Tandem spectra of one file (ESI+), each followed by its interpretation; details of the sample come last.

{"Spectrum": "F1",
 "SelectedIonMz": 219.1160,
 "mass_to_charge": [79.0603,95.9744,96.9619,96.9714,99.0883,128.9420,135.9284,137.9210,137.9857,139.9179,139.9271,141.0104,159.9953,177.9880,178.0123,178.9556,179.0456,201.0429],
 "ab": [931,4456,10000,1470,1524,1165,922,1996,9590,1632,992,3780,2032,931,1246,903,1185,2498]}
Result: No confident formula. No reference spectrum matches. Observed at 4.8 min.

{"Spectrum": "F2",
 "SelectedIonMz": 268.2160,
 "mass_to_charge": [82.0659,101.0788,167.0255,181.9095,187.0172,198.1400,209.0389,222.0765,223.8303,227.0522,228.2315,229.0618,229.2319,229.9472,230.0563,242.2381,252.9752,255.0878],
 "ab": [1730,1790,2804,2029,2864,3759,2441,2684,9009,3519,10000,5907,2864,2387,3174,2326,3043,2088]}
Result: No confident formula. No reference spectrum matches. Observed at 4.8 min.

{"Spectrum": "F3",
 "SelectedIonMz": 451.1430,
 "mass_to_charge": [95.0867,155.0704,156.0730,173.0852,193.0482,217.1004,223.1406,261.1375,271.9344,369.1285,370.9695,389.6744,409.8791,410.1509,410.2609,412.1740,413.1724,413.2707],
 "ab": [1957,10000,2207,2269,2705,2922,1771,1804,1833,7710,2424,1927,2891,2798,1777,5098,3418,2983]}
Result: Best ion formula, uncertain: C25H24ClN2O4+. Much of the strong signal is not assigned to this ion. Observed at 4.9 min.

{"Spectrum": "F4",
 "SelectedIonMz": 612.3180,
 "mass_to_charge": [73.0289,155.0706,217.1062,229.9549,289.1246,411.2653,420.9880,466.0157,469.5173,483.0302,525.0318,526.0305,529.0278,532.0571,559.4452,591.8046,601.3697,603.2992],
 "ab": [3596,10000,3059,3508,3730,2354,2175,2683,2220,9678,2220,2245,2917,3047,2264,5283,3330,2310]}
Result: No confident formula. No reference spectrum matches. Observed at 4.9 min.

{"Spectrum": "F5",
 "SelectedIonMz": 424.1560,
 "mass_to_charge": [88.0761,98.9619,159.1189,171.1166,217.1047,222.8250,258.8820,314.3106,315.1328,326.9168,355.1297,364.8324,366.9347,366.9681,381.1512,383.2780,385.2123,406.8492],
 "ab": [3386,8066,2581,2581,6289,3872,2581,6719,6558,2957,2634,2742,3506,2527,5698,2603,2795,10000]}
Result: Neutral losses: HNCO to 381.1512. No confident formula. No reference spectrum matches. Observed at 4.9 min.

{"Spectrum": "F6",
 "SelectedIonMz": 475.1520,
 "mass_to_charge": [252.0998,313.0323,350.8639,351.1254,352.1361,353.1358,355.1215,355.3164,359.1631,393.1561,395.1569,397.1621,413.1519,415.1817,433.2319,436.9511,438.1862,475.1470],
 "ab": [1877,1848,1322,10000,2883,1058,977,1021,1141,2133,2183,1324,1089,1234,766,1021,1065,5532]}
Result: Ranked ion formulas (unconfirmed): C21H28N2NaO7S+ 0.11. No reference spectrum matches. Observed at 4.9 min.

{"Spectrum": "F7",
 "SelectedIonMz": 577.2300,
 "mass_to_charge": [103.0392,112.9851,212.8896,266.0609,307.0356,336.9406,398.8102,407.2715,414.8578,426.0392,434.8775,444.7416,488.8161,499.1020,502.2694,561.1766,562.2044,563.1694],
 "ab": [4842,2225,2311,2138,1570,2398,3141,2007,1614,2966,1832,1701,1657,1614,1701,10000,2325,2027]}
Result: No confident formula. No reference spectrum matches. Observed at 4.9 min.

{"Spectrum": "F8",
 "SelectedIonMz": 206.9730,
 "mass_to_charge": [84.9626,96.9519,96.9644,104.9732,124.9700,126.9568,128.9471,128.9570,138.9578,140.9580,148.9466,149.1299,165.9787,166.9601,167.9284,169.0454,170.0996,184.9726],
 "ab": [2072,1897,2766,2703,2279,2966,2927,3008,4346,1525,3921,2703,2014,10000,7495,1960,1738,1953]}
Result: Reads as inorganic or metal-containing ion. Observed at 5.0 min.

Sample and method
Acquired on: Xevo TQ MS
This injection: run type: blank
Title: L psaliote H35 pure compared on three substrates
